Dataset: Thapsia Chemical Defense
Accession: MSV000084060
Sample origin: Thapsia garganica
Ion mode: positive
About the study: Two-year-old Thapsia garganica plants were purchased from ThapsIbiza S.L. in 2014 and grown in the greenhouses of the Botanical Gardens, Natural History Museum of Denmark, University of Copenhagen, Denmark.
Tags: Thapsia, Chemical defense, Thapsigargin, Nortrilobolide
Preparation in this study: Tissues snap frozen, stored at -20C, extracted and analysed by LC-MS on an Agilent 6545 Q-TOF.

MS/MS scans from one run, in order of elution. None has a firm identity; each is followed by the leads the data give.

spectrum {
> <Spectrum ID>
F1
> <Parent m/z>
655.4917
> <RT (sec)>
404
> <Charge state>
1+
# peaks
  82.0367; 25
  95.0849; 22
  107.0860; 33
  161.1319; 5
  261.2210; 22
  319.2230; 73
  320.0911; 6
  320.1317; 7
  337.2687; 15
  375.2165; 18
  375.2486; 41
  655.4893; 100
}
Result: Fragments with one fitting formula: 161.1319 C12H17+, 107.0860 C8H11+, 95.0849 C7H11+. Formula: undetermined. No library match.

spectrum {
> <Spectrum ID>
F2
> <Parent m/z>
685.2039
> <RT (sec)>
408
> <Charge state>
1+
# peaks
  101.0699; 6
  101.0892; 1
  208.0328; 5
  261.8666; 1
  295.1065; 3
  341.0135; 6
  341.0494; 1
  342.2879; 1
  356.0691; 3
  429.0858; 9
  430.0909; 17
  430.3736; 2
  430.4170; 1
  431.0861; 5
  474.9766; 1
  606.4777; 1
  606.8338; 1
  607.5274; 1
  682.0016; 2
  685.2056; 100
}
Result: Reads as siloxane background ion. This scan alone may not settle the call. Confidence 0.93.

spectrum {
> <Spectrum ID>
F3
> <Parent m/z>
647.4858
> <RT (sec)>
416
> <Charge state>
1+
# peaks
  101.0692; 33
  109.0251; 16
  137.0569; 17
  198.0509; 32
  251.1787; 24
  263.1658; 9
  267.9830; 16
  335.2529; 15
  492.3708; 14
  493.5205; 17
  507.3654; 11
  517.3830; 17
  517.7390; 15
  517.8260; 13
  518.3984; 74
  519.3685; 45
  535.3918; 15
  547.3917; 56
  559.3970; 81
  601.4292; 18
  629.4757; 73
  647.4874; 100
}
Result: Best ion formula, uncertain: C37H68NaO7+. Another ion of the same compound would help confirm this. Confidence 0.70.
Assigned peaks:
109.0251: C4H6NaO2+
137.0569: C6H10NaO2+
198.0509: C9H10O5+•
251.1787: C19H23+
335.2529: C19H36NaO3+
517.3830: C30H54NaO5+
535.3918: C30H56NaO6+
547.3917: C31H56NaO6+
559.3970: C32H56NaO6+ (loss of C5H12O)
629.4757: C37H66NaO6+ (loss of H2O)
647.4874: C37H68NaO7+ (precursor)

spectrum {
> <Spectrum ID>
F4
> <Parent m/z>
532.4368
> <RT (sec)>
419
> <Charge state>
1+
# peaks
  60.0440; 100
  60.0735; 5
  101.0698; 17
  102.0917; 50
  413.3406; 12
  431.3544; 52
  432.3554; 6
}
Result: Ranked ion formulas (unconfirmed): C33H58NO4+ 0.66. If C33H58NO4+: peaks explained: 413.3406 C28H45O2+, 102.0917 C5H12NO+, 60.0440 C2H6NO+. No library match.

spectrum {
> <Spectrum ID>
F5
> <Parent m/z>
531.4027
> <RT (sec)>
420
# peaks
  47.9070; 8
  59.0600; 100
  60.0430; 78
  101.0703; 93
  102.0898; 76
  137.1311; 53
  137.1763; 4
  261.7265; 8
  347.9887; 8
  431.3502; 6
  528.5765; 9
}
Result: Fragments with one fitting formula: 101.0703 C4H9N2O+, 60.0430 C2H6NO+, 59.0600 C2H7N2+. Formula: undetermined. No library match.

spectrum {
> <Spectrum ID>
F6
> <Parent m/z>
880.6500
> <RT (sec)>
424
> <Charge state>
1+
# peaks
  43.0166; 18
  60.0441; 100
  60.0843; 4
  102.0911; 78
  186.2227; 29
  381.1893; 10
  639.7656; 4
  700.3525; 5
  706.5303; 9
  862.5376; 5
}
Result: Fragments with one fitting formula: 60.0441 C2H6NO+, 43.0166 C2H3O+. Formula: undetermined. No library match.

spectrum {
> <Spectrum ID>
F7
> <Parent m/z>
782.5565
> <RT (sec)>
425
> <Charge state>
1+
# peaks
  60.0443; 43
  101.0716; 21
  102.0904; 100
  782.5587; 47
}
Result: Fragments with one fitting formula: 101.0716 C4H9N2O+, 60.0443 C2H6NO+. Formula: undetermined. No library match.

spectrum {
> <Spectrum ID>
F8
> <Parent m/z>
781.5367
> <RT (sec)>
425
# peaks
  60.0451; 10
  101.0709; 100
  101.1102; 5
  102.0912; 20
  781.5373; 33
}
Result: Fragments with one fitting formula: 101.0709 C4H9N2O+, 60.0451 C2H6NO+. Formula: undetermined. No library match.

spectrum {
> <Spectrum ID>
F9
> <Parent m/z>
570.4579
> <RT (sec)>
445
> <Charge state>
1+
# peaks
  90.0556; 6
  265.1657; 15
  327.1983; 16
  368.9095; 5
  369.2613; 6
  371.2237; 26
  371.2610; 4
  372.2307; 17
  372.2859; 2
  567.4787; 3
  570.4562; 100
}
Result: Ion formula C29H64NO9+; adduct and structure open. This scan alone may not settle the call. Confidence 0.92.
Assigned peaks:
265.1657: C15H23NO3+•
327.1983: C14H31O8+
371.2237: C16H35O9+
570.4562: C29H64NO9+ (precursor)

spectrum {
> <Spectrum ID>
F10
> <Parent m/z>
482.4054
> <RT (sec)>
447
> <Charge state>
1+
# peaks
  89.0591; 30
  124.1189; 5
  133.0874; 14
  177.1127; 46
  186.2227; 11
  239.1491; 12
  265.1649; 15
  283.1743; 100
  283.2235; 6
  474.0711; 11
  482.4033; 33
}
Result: C25H56NO7+; most likely C25H52O7 as [M+NH4]+. No structure assigned. Likely class: Organooxygen compounds. Confidence 0.89.
Assigned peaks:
239.1491: C10H23O6+
265.1649: C12H25O6+
283.1743: C12H27O7+
482.4033: C25H56NO7+ (precursor)
Ranked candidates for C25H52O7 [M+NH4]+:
CCCCCCCCCCCCCOCCOCCOCCOCCOCCOCCO 0.22
CCCCCCCCCCCC(C)OCCOCCOCCOCCOCCOCCO (in silico) 0.10
none of these 0.68

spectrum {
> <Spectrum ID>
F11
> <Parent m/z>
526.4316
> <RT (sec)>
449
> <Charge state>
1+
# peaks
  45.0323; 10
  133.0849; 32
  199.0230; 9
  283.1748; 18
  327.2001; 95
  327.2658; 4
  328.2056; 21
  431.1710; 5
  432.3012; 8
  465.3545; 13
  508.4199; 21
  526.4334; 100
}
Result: Best ion formula, uncertain: C27H60NO8+. Confidence 0.86.
Assigned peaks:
45.0323: C2H5O+
283.1748: C12H27O7+
327.2001: C14H31O8+
508.4199: C27H58NO7+ (loss of H2O)
526.4334: C27H60NO8+ (precursor)

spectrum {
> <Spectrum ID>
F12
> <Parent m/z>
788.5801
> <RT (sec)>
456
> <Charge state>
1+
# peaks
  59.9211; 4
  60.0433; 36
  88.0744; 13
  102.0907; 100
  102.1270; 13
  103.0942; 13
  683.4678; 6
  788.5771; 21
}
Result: Fragments with one fitting formula: 102.1270 C6H16N+, 88.0744 C4H10NO+, 60.0433 C2H6NO+. Formula: undetermined. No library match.

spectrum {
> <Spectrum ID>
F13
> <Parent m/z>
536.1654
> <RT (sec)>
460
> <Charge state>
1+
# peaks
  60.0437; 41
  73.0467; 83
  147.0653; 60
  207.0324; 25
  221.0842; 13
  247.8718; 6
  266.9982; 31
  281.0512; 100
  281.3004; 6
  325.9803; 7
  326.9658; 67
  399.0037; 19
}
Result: Reads as siloxane background ion. Confidence 0.95.

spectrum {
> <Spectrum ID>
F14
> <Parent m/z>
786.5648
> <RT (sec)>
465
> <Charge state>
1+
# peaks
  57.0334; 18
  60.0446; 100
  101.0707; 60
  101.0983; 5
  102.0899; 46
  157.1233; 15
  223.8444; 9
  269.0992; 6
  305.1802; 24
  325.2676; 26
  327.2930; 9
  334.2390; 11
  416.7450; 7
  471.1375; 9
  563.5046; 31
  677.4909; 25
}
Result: Best ion formula, uncertain: C43H81NO9P+. Confidence 0.51.
Assigned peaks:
57.0334: C3H5O+
269.0992: C13H17O6+
334.2390: C20H32NO3+
563.5046: C36H67O4+
677.4909: C40H70O6P+

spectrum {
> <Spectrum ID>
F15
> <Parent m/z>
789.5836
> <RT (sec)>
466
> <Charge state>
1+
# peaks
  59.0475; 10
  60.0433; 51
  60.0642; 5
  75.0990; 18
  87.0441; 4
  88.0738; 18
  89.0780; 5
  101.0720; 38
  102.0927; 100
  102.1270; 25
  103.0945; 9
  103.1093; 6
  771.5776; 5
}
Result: Fragments with one fitting formula: 102.1270 C6H16N+, 60.0433 C2H6NO+. Formula: undetermined. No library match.

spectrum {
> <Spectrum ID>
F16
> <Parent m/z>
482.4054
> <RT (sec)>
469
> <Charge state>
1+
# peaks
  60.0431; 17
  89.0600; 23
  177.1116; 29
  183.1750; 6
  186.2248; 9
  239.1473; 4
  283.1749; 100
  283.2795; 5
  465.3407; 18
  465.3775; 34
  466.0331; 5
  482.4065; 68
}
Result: C25H56NO7+; most likely C25H52O7 as [M+NH4]+. No structure assigned. Likely class: Organooxygen compounds. Confidence 0.89.
Assigned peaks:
183.1750: C12H23O+
239.1473: C10H23O6+
283.1749: C12H27O7+
465.3775: C25H53O7+ (loss of NH3)
482.4065: C25H56NO7+ (precursor)
Ranked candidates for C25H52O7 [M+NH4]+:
CCCCCCCCCCCCCOCCOCCOCCOCCOCCOCCO 0.22
CCCCCCCCCCCC(C)OCCOCCOCCOCCOCCOCCO (in silico) 0.10
none of these 0.68

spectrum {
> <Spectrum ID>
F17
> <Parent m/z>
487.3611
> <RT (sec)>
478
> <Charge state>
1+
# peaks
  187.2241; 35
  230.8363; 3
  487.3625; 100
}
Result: Best ion formula, uncertain: C25H52NaO7+. This scan alone may not settle the call.

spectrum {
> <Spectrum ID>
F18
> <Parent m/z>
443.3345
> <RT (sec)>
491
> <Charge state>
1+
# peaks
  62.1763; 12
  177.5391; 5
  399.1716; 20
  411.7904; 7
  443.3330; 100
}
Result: Best ion formula, uncertain: C23H48NaO6+. This scan alone may not settle the call.

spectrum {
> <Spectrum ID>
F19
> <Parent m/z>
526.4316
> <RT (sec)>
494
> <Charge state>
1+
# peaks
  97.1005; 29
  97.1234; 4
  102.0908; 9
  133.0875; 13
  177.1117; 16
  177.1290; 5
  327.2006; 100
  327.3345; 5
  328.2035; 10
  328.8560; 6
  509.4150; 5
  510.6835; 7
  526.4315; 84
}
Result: C27H60NO8+; most likely C27H56O8 as [M+NH4]+. No structure assigned. This scan alone may not settle the call. Confidence 0.88.
Assigned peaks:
97.1005: C7H13+
327.2006: C14H31O8+
526.4315: C27H60NO8+ (precursor)
Ranked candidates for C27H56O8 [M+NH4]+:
CCCCCCCCCCCCCOCCOCCOCCOCCOCCOCCOCCO 0.07
CCCCCCCCCCCC(C)OCCOCCOCCOCCOCCOCCOCCO (in silico) 0.05
none of these 0.88

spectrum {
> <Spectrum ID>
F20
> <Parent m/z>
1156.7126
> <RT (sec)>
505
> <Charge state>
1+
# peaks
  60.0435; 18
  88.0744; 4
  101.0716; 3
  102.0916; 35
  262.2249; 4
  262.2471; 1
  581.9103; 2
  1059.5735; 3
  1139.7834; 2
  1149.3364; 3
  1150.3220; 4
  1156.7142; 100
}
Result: Fragments with one fitting formula: 102.0916 C5H12NO+, 101.0716 C4H9N2O+, 88.0744 C4H10NO+, 60.0435 C2H6NO+. Formula: undetermined. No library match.

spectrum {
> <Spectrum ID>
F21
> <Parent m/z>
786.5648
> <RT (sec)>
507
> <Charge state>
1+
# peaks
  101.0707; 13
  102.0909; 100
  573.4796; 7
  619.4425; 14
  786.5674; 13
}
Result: Best ion formula, uncertain: C43H81NO9P+. This scan alone may not settle the call. Confidence 0.76.

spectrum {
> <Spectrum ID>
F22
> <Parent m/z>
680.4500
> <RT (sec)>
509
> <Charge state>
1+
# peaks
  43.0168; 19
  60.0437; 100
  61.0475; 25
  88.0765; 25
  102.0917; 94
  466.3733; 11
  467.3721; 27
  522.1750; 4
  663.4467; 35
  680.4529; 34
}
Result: Tentatively the lipid PS 28:0 (C34H66NO10P, [M+H]+). This scan alone may not settle the call. Confidence 0.61.
Assigned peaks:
43.0168: C2H3O+
60.0437: C2H6NO+
88.0765: C4H10NO+
102.0917: C5H12NO+
466.3733: C24H52NO7+
467.3721: C28H51O5+
680.4529: C34H67NO10P+ (precursor)
